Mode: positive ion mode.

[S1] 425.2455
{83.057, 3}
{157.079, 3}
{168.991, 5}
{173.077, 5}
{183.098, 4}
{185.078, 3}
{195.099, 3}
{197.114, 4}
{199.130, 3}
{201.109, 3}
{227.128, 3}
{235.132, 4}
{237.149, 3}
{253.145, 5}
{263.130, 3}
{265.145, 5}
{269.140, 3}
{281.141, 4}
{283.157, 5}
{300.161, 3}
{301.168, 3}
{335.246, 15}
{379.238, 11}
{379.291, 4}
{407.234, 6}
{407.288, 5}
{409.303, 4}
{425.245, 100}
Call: Losses from the precursor: H2O to 407.234, CH2O2 to 379.238. Tentative composition C25H33N2O4+. This scan alone may not settle the call. Retention 328 s.

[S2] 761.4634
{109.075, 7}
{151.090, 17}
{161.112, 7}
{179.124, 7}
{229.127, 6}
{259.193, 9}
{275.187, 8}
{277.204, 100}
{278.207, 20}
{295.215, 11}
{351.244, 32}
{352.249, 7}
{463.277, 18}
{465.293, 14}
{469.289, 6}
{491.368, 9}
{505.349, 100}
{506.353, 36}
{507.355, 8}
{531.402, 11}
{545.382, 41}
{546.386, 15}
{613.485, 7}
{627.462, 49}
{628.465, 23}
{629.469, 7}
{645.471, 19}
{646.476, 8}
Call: Formula: undetermined. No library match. Retention 306 s.

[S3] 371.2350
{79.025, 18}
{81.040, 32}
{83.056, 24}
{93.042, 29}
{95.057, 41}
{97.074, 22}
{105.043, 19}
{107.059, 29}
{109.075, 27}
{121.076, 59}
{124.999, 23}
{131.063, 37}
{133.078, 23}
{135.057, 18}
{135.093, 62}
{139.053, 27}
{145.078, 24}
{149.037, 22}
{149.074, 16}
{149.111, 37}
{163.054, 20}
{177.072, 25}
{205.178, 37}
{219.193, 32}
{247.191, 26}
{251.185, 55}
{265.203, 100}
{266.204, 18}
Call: By mass alone: 121.076 C7H9N2+. Formula: undetermined. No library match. Retention 315 s.

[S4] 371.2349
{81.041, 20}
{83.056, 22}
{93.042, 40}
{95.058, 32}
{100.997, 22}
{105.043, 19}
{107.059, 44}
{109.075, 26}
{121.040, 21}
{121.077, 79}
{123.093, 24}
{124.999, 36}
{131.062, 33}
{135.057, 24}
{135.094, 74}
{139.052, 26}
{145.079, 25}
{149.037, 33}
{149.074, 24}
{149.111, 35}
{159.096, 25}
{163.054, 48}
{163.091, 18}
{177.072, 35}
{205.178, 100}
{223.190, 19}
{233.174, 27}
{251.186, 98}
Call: By mass alone: 109.075 C6H9N2+. Formula: undetermined. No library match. Retention 316 s.

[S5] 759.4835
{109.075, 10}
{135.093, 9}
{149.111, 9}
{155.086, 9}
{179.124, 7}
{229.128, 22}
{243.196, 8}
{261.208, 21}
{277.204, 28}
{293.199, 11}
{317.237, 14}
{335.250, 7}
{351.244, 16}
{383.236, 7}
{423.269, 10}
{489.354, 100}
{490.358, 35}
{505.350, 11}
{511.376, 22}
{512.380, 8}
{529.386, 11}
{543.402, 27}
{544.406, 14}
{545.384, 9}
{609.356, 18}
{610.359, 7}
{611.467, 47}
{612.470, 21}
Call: By mass alone: 155.086 C12H11+, 109.075 C6H9N2+. Formula: undetermined. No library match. Retention 318 s.

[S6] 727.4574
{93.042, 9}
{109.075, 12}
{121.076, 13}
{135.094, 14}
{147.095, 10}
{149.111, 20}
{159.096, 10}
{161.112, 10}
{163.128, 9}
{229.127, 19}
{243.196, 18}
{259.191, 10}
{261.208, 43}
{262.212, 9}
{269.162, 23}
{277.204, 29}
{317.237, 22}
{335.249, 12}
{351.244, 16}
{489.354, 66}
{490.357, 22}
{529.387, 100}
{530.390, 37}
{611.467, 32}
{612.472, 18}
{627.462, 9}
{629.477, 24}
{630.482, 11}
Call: Losses from the precursor: H3PO4 to 629.477. Tentative composition C39H68O10P+. Another ion of the same compound would help confirm this. Retention 333 s.

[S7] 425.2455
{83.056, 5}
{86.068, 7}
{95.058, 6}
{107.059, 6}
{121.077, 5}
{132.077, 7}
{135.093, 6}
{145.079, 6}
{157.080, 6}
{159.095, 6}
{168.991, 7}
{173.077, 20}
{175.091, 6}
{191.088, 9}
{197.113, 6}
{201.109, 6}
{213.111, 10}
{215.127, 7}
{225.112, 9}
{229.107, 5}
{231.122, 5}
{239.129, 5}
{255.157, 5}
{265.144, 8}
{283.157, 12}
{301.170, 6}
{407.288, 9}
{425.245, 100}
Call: Tentative composition C25H33N2O4+. This scan alone may not settle the call. Retention 333 s.

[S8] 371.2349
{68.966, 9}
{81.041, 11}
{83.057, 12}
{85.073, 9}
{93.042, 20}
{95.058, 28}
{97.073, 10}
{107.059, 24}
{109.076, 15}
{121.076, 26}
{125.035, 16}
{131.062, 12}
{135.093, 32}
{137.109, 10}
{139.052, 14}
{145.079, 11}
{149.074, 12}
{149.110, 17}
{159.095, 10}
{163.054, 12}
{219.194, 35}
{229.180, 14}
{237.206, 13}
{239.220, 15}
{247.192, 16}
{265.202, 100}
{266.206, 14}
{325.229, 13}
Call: Losses from the precursor: CH2O2 to 325.229. By mass alone: 121.076 C7H9N2+, 109.076 C6H9N2+. Formula: undetermined. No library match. Retention 313 s.

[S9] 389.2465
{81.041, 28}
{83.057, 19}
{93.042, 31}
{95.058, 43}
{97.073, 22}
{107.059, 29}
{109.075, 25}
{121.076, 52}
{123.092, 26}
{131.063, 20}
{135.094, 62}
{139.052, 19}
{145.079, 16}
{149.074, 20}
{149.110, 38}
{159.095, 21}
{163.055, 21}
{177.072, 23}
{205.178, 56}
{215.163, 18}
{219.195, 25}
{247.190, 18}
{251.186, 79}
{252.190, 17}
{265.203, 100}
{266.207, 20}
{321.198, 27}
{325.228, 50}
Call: By mass alone: 123.092 C7H11N2+, 121.076 C7H9N2+. Formula: undetermined. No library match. Retention 318 s.

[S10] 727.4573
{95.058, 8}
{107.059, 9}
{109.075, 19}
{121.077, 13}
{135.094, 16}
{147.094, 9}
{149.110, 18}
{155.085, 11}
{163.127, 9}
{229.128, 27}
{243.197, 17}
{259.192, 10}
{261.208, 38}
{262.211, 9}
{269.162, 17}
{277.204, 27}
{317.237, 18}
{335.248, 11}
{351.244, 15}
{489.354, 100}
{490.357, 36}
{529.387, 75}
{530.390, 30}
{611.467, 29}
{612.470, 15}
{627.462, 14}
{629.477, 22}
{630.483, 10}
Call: Losses from the precursor: H3PO4 to 629.477. Tentative composition C39H68O10P+. Another ion of the same compound would help confirm this. Retention 334 s.

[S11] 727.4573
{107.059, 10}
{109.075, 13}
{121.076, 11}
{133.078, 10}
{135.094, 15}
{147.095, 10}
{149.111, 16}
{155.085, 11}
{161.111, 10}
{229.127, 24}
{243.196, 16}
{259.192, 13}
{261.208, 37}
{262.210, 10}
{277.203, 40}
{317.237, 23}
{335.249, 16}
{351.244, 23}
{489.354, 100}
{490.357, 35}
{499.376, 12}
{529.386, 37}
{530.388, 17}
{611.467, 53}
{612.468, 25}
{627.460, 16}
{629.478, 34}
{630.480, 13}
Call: Losses from the precursor: H3PO4 to 629.478. Tentative composition C39H68O10P+. Another ion of the same compound would help confirm this. Retention 332 s.

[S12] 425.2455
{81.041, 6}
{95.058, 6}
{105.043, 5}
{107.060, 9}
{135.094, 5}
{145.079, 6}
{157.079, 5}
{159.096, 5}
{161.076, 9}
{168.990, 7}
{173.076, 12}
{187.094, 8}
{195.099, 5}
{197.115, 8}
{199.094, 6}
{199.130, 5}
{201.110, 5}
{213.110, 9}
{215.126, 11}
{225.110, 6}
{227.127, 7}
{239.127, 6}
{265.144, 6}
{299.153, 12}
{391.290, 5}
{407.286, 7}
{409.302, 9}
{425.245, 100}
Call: Tentative composition C25H33N2O4+. This scan alone may not settle the call. Retention 331 s.

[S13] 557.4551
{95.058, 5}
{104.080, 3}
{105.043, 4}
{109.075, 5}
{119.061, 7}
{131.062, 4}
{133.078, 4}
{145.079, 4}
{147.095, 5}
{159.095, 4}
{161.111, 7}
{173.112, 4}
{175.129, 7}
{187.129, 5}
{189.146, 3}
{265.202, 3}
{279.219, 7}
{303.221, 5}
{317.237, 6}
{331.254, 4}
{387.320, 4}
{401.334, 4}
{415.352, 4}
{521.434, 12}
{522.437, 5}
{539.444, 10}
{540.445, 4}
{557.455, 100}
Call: Losses from the precursor: H2O to 539.444, 2 H2O to 521.434. Formula: undetermined. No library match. Retention 306 s.

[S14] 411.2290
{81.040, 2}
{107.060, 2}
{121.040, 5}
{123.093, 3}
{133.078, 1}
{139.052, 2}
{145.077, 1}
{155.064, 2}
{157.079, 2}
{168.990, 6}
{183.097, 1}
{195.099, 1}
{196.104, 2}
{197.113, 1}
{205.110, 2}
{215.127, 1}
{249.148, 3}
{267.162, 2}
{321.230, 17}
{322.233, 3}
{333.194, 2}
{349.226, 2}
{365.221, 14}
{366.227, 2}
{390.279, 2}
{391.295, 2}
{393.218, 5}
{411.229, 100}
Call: Losses from the precursor: H2O to 393.218, CH2O2 to 365.221. Assigned ions: 393.218 C24H29N2O3+, 365.221 C23H29N2O2+, 249.148 C15H21O3+, 121.040 C6H5N2O+. Tentative composition C24H31N2O4+. Retention 316 s.

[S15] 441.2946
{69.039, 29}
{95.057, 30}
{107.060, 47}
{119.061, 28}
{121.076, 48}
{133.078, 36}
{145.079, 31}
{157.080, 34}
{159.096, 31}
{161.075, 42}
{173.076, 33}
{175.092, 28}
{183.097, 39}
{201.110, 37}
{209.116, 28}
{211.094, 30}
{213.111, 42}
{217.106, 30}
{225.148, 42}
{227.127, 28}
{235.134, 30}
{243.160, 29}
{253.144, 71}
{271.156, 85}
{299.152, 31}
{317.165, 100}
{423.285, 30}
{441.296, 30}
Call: Losses from the precursor: H2O to 423.285. By mass alone: 121.076 C7H9N2+, 119.061 C7H7N2+, 107.060 C6H7N2+. Formula: undetermined. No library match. Retention 331 s.

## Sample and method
Organism: Ramaria formosa
MS platform: impact HD
Study design: Wild mushroom fruiting bodies collected at a regional mushroom festival were profiled by untargeted LC-MS/MS to catalogue their metabolites. Samples are many different species with no treatment groups; blanks and QC runs are included.
Extract: methanol
Material: mushroom fruiting body tissue
Setting: wild collected, mushroom festival, rural
Dataset: Mount Pisgah Mushrooms 2019 Samples
Keywords: Mushrooms, Mount Pisgah
MassIVE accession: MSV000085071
